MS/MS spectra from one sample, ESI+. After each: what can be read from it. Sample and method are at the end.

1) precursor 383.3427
{"ions": {"171.0909": [138, "C11H11N2+"], "172.1001": 119, "185.1060": 167, "186.1150": [727, "C12H14N2+•"], "187.1234": [1904, "C12H15N2+"], "188.1277": 270, "199.1228": [217, "C13H15N2+"], "213.1420": 145, "368.3179": 152, "383.3426": [9999, "C26H43N2+ precursor"]}}
Interpretation: Ion formula probably C26H43N2+. Observed at 9.4 min.

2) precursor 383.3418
{"ions": {"171.0922": [281, "C11H11N2+"], "172.0993": 167, "185.1067": [171, "C12H13N2+"], "186.1155": [760, "C12H14N2+•"], "187.1227": [2619, "C12H15N2+"], "188.1277": 220, "199.1226": [494, "C13H15N2+"], "200.1272": 359, "213.1368": 234, "383.3415": [9999, "C26H43N2+ precursor"]}}
Interpretation: Ion formula probably C26H43N2+. Observed at 9.4 min.

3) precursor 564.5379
{"ions": {"83.0852": [2746, "C6H11+"], "266.2891": 2052, "282.2798": [1503, "C18H36NO+"], "284.2953": [1473, "C18H38NO+"], "310.3078": 1473, "326.2700": [1473, "C19H36NO3+"], "546.5264": [9999, "C36H68NO2+ (H2O lost)"], "547.5308": 2514, "548.5231": 2485, "564.5375": [5605, "C36H70NO3+ precursor"]}}
Interpretation: Ion formula probably C36H70NO3+. This scan alone may not settle the call. Observed at 9.4 min.

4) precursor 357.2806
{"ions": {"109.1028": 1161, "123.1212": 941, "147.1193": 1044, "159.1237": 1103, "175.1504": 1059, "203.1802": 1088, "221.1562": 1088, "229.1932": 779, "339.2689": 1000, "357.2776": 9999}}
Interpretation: Ion formula probably C24H37O2+. This scan alone may not settle the call. Observed at 9.4 min.

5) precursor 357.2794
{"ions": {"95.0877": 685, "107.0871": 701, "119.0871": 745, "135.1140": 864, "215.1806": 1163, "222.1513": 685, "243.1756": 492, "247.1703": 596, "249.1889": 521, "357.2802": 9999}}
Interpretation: Ion formula probably C24H37O2+. Observed at 9.4 min.

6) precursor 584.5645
{"ions": {"95.0859": [524, "C7H11+"], "268.2662": 464, "280.2946": 608, "298.3127": 3361, "316.3217": [626, "C19H42NO2+"], "548.5392": [1970, "C36H70NO2+ (2 H2O lost)"], "566.5519": [9999, "C36H72NO3+ (H2O lost)"], "567.5574": 3645, "568.5598": 693, "584.5638": [7670, "C36H74NO4+ precursor"]}}
Interpretation: The ion is C36H74NO4+. This scan alone may not settle the call. Observed at 9.5 min.

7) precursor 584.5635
{"ions": {"280.3019": 1302, "298.3105": [2866, "C19H40NO+"], "299.3150": 820, "306.2768": 962, "324.2941": 838, "548.5436": 1237, "566.5518": [9125, "C36H72NO3+ (H2O lost)"], "567.5574": 3191, "568.5580": 679, "584.5636": [9999, "C36H74NO4+ precursor"]}}
Interpretation: A weak lead: Cer 36:0;O3, C36H73NO4, [M+H]+. This scan alone may not settle the call. Observed at 9.5 min.

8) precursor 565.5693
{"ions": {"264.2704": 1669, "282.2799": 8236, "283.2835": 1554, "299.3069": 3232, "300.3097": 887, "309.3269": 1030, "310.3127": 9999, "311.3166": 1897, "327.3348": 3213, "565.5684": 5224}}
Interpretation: The ion is C36H73N2O2+. This scan alone may not settle the call. Observed at 9.5 min.

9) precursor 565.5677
{"ions": {"264.2699": [9999, "C18H34N+"], "265.2699": 1514, "281.2948": [4184, "C18H37N2+"], "282.2794": [7133, "C18H36NO+"], "299.3063": [5590, "C18H39N2O+"], "309.3261": [3374, "C20H41N2+"], "310.3127": 6625, "327.3361": [4477, "C20H43N2O+"], "546.5311": 3996, "565.5667": [8715, "C36H73N2O2+ precursor"]}}
Interpretation: [M+H]+ of C36H72N2O2; a weak lead is N-[2-(hexadecanoylamino)ethyl]octadecanamide, CCCCCCCCCCCCCCCCCC(=O)NCCNC(=O)CCCCCCCCCCCCCCC or something close to it. Observed at 9.6 min.
Candidates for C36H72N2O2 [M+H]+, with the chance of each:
N-[2-(hexadecanoylamino)ethyl]octadecanamide, CCCCCCCCCCCCCCCCCC(=O)NCCNC(=O)CCCCCCCCCCCCCCC: 0.67
none of these: 0.33

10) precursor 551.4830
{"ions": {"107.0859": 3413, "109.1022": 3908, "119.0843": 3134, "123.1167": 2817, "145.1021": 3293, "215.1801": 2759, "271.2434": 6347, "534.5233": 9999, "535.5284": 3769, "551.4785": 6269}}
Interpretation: Small ions: 123.1167 C9H15+, 107.0859 C8H11+. Observed at 9.6 min.

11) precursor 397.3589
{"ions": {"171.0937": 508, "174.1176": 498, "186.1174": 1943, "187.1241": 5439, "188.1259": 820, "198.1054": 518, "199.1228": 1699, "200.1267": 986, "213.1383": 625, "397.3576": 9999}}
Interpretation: Ion formula probably C27H45N2+. This scan alone may not settle the call. Observed at 9.6 min.

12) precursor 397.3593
{"ions": {"171.0910": [871, "C11H11N2+"], "172.0971": 363, "186.1152": [1112, "C12H14N2+•"], "187.1224": [4428, "C12H15N2+"], "188.1244": 316, "199.1231": [1422, "C13H15N2+"], "213.1348": 328, "382.3344": 427, "395.4056": 427, "397.3594": [9999, "C27H45N2+ precursor"]}}
Interpretation: Ion formula probably C27H45N2+. This scan alone may not settle the call. Observed at 9.6 min.

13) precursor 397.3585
{"ions": {"172.0977": 158, "173.1068": [150, "C11H13N2+"], "186.1150": [560, "C12H14N2+•"], "187.1233": [1177, "C12H15N2+"], "199.1208": 289, "200.1299": [185, "C13H16N2+•"], "382.3376": 154, "383.3429": [148, "C26H43N2+ (CH2 lost)"], "395.4076": 185, "397.3587": [9999, "C27H45N2+ precursor"]}}
Interpretation: Ion formula probably C27H45N2+. Observed at 9.6 min.

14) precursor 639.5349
{"ions": {"133.0997": 1359, "149.1350": 866, "159.1163": [815, "C12H15+"], "175.1491": [849, "C13H19+"], "179.1107": 934, "215.1824": 984, "233.1167": [984, "C14H17O3+"], "243.2112": [900, "C18H27+"], "357.2795": [9999, "C24H37O2+"], "358.2828": 2156}}
Interpretation: Ion formula probably C42H71O4+. Observed at 9.6 min.

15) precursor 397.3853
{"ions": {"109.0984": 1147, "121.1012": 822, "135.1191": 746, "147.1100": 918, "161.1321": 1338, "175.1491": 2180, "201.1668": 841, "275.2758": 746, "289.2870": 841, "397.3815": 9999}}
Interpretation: Small ions: 161.1321 C12H17+, 121.1012 C9H13+. Observed at 9.8 min.

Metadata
Source: Homo sapiens
Instrument: maXis
Material: feces
Extract: methanol-water (1:1)
Clinical group: healthy
Method: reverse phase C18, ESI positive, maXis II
Data set: twin study
